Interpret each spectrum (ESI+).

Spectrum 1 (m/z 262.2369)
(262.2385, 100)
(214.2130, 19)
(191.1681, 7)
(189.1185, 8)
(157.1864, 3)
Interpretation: Ion formula C14H32NO3+; adduct and structure open. A better scan would help confirm this. Retention time: 4.2 min.

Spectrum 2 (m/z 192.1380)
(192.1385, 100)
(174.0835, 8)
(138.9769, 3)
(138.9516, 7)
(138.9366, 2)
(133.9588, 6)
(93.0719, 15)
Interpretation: Ion formula C12H18NO+; adduct and structure open. A better scan would help confirm this. Retention time: 4.2 min.

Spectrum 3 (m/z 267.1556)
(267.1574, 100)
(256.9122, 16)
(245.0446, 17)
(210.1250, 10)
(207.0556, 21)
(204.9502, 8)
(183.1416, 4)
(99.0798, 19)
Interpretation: Ion formula C13H24NaO4+; adduct and structure open. A better scan would help confirm this. Retention time: 4.2 min.

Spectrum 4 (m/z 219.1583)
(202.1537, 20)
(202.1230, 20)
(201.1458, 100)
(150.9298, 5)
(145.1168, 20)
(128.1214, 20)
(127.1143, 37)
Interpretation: Ion formula C11H23O4+; adduct and structure open. A better scan would help confirm this. Retention time: 4.2 min.

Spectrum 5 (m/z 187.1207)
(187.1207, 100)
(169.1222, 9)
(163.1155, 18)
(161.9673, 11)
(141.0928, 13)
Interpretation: Ion formula C10H16N2Na+; adduct and structure open. Another ion of the same compound would help confirm this. Retention time: 4.3 min.

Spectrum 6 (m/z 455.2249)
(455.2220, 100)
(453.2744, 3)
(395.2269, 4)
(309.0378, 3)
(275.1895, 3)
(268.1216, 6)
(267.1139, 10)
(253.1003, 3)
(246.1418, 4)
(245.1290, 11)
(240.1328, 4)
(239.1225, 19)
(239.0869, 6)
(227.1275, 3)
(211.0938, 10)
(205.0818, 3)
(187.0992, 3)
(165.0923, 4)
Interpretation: Best ion formula, uncertain: C21H36NaO9+. Another ion of the same compound would help confirm this. Retention time: 4.3 min.

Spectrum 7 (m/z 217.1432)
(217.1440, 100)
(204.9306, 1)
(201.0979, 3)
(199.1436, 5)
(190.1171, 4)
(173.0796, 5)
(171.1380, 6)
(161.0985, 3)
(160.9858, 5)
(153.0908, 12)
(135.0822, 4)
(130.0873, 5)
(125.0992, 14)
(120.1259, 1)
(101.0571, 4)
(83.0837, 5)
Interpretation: Best ion formula, uncertain: C11H21O4+. Retention time: 4.3 min.

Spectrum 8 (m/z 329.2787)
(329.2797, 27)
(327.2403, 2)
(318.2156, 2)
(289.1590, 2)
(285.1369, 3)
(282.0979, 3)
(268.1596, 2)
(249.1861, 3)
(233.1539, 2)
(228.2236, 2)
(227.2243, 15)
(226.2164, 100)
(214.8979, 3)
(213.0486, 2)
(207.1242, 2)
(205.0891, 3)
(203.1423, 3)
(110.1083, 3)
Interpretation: Best ion formula, uncertain: C18H37N2O3+. Another ion of the same compound would help confirm this. Retention time: 4.3 min.
Assigned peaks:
  226.2164 C14H28NO+
  329.2797 C18H37N2O3+ (precursor)

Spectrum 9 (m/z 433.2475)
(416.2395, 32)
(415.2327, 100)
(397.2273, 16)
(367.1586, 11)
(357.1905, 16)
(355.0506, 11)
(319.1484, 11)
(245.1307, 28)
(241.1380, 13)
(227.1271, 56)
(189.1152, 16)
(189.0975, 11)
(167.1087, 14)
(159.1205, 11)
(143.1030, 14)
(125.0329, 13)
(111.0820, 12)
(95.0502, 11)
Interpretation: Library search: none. No confident formula. Mass differences fit 2 H2O to 397.2273. Small ions: 95.0502 C6H7O+. Retention time: 4.3 min.

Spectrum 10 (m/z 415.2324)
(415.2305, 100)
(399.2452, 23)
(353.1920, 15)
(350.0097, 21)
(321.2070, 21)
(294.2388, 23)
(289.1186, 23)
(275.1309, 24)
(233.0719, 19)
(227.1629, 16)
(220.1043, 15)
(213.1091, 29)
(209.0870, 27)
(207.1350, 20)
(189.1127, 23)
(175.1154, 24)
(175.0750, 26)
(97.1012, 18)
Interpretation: Best ion formula, uncertain: C21H35O8+. Another ion of the same compound would help confirm this. Much of the strong signal is not assigned to this ion. Retention time: 4.4 min.

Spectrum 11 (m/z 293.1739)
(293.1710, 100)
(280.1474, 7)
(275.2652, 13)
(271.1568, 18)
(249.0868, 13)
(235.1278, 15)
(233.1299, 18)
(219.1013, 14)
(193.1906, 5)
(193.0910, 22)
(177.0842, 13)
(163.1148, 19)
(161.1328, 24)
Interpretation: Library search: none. No confident formula. Mass differences fit C5H8O4 to 161.1328. Small ions: 161.1328 C12H17+. Retention time: 4.4 min.

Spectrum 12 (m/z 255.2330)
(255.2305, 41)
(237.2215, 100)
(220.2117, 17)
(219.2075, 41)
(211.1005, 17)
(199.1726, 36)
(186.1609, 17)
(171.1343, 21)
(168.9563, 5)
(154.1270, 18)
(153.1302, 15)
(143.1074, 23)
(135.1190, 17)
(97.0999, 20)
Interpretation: Likely formula C16H30O2 ([M+H]+, ion C16H31O2+). Retention time: 4.4 min.

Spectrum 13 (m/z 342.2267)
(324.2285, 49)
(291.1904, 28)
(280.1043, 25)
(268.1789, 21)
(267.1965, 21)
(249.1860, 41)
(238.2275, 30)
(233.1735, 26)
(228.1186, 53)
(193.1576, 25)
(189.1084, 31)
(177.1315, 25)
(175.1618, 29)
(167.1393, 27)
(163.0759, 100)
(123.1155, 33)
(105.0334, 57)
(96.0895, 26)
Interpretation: Best ion formula, uncertain: C18H32NO5+. Much of the strong signal is not assigned to this ion. Retention time: 4.5 min.

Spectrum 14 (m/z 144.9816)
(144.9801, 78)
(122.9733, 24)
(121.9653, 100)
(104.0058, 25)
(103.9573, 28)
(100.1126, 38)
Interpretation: Best ion formula, uncertain: C2H7ClO3P+. Much of the strong signal is not assigned to this ion. Retention time: 4.6 min.

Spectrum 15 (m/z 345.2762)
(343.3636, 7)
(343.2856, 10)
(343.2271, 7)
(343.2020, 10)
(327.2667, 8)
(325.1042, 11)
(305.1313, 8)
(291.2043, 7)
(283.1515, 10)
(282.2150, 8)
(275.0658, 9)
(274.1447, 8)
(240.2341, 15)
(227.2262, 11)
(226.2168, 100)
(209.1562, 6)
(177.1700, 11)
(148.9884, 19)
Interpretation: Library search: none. Candidate ion formulas, none certain: C18H37N2O4+, score 0.10. Retention time: 4.6 min.

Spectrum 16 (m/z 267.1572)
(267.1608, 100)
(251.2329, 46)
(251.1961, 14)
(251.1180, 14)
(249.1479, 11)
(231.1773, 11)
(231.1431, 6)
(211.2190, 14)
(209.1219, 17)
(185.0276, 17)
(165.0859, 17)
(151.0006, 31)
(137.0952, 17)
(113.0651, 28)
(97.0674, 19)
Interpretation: Best ion formula, uncertain: C15H23O4+. A better scan would help confirm this. Much of the strong signal is not assigned to this ion. Retention time: 4.6 min.

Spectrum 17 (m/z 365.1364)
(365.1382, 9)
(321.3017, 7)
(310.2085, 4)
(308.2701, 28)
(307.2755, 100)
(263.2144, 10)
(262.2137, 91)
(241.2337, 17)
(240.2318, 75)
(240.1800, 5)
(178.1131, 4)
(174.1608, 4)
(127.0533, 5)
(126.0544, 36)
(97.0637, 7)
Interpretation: Ion formula C20H22NaO5+; adduct and structure open. Another ion of the same compound would help confirm this. Retention time: 4.6 min.

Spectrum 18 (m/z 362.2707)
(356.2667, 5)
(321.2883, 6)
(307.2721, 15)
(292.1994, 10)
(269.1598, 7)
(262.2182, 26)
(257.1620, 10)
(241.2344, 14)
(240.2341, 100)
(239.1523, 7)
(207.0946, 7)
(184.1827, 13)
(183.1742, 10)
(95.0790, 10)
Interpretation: Ion formula C22H36NO3+; adduct and structure open. A better scan would help confirm this. Retention time: 4.6 min.

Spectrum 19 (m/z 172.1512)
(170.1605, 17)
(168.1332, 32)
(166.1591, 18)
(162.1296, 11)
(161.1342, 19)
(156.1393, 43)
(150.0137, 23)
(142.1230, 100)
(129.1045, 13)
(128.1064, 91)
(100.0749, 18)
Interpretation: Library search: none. No confident formula. Retention time: 4.6 min.

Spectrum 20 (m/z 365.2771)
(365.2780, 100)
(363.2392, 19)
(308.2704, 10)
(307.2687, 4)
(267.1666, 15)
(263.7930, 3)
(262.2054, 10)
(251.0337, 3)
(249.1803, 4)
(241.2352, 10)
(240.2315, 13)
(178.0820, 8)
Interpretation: Best ion formula, uncertain: C19H38N2NaO3+. Retention time: 4.7 min.

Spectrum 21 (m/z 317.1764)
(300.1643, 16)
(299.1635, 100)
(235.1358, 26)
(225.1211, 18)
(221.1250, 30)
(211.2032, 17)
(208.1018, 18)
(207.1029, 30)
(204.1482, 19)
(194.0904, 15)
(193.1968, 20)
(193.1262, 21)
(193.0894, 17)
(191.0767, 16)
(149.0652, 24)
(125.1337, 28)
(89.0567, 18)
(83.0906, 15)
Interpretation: Best ion formula, uncertain: C19H25O4+. A better scan would help confirm this. Much of the strong signal is not assigned to this ion. Retention time: 4.7 min.

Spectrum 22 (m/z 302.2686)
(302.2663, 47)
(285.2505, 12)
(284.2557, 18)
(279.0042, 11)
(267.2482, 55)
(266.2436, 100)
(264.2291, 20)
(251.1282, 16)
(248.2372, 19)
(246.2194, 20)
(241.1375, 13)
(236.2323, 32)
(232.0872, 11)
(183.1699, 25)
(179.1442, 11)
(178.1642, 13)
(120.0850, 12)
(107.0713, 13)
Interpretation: Best ion formula, uncertain: C17H36NO3+. A better scan would help confirm this. Retention time: 4.7 min.

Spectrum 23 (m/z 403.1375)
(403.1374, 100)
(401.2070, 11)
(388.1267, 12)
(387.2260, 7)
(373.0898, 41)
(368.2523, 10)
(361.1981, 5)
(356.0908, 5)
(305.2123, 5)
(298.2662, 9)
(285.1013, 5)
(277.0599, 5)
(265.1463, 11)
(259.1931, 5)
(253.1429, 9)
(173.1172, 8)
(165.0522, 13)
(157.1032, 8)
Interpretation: Ion formula C21H23O8+; adduct and structure open. A better scan would help confirm this. Retention time: 4.7 min.

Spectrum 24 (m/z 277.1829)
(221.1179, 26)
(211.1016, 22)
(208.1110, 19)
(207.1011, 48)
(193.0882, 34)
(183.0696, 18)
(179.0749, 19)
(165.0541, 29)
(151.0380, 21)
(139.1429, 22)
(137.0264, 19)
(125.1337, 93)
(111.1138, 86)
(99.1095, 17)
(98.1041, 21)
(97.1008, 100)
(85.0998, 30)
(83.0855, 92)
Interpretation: Best ion formula, uncertain: C14H29O3S+. Retention time: 4.7 min.

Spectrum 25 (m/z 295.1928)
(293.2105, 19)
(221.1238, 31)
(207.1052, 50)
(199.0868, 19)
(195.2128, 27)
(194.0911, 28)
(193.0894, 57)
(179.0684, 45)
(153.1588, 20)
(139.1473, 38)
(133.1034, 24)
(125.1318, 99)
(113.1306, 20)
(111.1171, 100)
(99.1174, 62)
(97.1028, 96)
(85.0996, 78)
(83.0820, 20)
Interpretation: Best ion formula, uncertain: C14H31O4S+. Retention time: 4.8 min.

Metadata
Source: Homo sapiens
Mass spectrometer: maXis
Preparation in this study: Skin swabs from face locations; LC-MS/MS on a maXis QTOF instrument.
Sample metadata: time: day 14, 24 hours after use; material: facial skin swab; treatment: Colgate facial cleanser
Data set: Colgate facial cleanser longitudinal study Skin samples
